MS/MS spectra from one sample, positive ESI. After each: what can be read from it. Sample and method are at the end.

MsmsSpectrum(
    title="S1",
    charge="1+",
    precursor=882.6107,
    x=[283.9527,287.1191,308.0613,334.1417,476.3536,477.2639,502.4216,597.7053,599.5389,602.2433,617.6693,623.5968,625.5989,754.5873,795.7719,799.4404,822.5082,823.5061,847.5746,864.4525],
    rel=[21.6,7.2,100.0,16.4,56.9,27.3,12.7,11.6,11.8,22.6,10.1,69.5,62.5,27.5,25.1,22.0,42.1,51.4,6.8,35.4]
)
Ion formula probably C45H89NO13P+. This ion alone may not settle the call. RT 1127 s.

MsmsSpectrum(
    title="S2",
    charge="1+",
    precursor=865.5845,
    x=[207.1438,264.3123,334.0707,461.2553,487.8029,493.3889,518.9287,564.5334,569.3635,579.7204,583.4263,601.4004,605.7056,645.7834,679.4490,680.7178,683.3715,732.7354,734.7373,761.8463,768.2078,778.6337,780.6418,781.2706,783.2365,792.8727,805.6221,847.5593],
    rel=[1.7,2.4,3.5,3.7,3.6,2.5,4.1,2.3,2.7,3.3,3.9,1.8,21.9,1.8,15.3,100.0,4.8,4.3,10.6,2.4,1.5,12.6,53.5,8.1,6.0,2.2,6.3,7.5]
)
Ion formula probably C45H86O13P+. This ion alone may not settle the call. Some main peaks are unassigned, so the spectrum may be mixed. RT 1130 s.

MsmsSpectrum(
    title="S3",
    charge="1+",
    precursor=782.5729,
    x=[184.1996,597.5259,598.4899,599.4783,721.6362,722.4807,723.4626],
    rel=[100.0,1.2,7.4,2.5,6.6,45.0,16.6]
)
Ion formula probably C44H81NO8P+. Some main peaks are unassigned, so the spectrum may be mixed. RT 1133 s.

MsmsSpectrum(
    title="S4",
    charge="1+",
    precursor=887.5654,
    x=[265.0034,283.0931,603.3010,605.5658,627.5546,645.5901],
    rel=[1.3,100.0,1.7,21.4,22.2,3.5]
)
C45H85NaO13P+; most likely C45H85O13P as [M+Na]+. No structure assigned. A better scan would help confirm this. RT 1134 s.
Peak formulas, by exact mass: 283.0931: C8H21NaO7P+

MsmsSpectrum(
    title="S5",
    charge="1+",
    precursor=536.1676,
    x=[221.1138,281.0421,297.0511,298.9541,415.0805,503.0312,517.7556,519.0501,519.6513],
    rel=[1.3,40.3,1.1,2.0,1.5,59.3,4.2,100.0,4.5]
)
Likely siloxane background ion. A better scan would help confirm this. RT 1138 s.

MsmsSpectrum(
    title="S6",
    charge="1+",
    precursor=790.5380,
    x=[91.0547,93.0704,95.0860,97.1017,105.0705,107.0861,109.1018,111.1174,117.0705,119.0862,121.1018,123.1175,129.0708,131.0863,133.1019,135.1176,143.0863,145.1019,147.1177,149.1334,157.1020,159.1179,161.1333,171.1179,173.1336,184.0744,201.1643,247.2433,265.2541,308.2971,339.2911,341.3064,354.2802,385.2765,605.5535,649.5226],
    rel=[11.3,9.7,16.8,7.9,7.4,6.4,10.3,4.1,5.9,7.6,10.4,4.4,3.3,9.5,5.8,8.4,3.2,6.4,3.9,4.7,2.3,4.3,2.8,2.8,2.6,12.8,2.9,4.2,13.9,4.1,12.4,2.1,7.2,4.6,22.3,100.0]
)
Fragments with one fitting formula: 145.1019 C11H13+, 135.1176 C10H15+, 133.1019 C10H13+, 131.0863 C10H11+, 121.1018 C9H13+, 119.0862 C9H11+, 117.0705 C9H9+, 109.1018 C8H13+, 107.0861 C8H11+, 105.0705 C8H9+, 97.1017 C7H13+, 95.0860 C7H11+, 93.0704 C7H9+, 91.0547 C7H7+. Formula: undetermined. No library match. RT 1142 s.

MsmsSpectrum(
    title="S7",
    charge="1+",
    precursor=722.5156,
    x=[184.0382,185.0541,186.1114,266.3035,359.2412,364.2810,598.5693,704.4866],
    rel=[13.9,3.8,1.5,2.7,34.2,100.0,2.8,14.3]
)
Ion formula probably C41H73NO7P+. A better scan would help confirm this. RT 1144 s.

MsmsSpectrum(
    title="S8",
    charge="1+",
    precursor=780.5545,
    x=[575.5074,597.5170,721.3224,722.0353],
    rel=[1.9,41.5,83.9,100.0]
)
The ion is C42H80NNaO8P+. A better scan would help confirm this. Some main peaks are unassigned, so the spectrum may be mixed. RT 1151 s.

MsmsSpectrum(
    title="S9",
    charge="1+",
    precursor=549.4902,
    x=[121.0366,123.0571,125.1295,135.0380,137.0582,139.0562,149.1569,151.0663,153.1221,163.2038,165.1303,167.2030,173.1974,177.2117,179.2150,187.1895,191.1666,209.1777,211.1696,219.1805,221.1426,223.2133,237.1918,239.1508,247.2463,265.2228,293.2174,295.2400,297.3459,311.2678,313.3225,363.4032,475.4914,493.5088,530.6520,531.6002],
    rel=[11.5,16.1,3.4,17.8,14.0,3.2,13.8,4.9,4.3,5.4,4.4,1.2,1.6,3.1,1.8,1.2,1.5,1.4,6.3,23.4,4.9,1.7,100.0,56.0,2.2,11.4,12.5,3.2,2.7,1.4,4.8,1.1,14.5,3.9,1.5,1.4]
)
The ion is C35H65O4+. A better scan would help confirm this. Some main peaks are unassigned, so the spectrum may be mixed. RT 1152 s.

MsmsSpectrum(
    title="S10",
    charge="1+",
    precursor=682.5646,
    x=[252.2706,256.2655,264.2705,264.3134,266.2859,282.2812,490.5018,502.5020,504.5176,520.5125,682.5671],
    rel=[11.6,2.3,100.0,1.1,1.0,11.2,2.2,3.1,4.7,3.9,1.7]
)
Likely the lipid HexCer 34:1;O2 (C40H77NO8, [M+H-H2O]+). RT 1154 s.
Peak formulas, by exact mass: 252.2706: C17H34N+; 264.2705: C18H34N+; 282.2812: C18H36NO+; 504.5176: C34H66NO+; 682.5671: C40H76NO7+ (precursor)

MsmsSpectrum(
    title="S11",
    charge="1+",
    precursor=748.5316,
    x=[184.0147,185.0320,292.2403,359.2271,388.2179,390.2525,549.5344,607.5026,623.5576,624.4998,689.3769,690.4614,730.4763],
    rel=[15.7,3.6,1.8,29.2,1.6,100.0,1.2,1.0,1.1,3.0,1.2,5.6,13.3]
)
The ion is C43H75NO7P+. A better scan would help confirm this. RT 1155 s.

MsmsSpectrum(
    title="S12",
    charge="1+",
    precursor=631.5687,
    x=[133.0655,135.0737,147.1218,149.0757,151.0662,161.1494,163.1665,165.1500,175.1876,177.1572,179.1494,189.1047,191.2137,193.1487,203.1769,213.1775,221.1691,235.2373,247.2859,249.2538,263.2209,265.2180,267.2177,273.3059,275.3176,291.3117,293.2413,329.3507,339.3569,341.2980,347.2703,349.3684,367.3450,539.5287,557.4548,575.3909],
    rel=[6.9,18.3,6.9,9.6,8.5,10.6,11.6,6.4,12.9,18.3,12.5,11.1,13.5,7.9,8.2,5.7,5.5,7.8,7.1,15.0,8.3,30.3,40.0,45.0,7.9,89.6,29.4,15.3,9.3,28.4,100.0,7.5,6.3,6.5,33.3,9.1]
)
The ion is C41H75O4+. A better scan would help confirm this. Some main peaks are unassigned, so the spectrum may be mixed. RT 1157 s.

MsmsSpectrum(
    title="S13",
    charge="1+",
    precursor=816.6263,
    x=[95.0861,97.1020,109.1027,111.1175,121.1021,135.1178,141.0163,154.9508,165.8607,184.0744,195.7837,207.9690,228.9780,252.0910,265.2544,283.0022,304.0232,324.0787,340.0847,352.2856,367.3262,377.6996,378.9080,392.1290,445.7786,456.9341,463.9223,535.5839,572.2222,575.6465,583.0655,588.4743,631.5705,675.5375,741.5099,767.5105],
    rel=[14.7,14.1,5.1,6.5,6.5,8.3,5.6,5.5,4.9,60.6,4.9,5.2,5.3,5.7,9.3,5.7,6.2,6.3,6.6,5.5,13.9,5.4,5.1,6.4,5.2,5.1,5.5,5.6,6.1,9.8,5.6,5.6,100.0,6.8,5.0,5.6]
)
Fragments with one fitting formula: 135.1178 C10H15+, 121.1021 C9H13+, 111.1175 C8H15+, 97.1020 C7H13+, 95.0861 C7H11+. Formula: undetermined. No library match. RT 1157 s.

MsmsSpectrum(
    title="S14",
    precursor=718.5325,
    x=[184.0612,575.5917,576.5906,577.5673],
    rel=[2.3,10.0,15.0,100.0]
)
Ion formula probably C39H75NO8P+. The selected precursor is its M+2 isotope peak. RT 1165 s.

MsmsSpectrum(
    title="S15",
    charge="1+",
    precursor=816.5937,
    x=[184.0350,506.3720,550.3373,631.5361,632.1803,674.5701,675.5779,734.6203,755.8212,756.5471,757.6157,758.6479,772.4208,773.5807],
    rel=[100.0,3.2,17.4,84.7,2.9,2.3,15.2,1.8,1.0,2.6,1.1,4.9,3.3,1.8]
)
Ion formula probably C48H83NO7P+. A better scan would help confirm this. RT 1171 s.

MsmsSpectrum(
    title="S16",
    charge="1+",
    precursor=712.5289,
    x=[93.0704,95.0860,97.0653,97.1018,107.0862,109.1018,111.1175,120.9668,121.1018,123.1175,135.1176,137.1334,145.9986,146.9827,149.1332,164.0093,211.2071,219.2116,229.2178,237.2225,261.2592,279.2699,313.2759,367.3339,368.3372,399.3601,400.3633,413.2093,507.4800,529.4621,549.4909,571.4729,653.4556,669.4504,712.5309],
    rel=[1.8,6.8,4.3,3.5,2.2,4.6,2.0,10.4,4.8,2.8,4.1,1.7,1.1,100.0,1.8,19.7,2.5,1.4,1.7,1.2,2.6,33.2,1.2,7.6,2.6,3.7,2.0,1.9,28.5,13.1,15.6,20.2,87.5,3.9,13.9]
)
Likely the lipid PC O-30:1 (C38H76NO7P, [M+Na]+). RT 1172 s.
Peak formulas, by exact mass: 95.0860: C7H11+; 97.0653: C6H9O+; 109.1018: C8H13+; 121.1018: C9H13+; 135.1176: C10H15+; 146.9827: C2H5NaO4P+; 164.0093: C2H8NNaO4P+; 279.2699: C19H35O+; 507.4800: C33H63O3+; 529.4621: C33H62NaO3+; 549.4909: C35H65O4+; 653.4556: C35H67NaO7P+ (C3H9N lost); 712.5309: C38H76NNaO7P+ (precursor)

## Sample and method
Sample origin: Homo sapiens
Instrument: LTQ Orbitrap Velos
Time: 48 h
Material: cells
Strain: HEK293T
Treatment: viral protein M plasmid
Dataset: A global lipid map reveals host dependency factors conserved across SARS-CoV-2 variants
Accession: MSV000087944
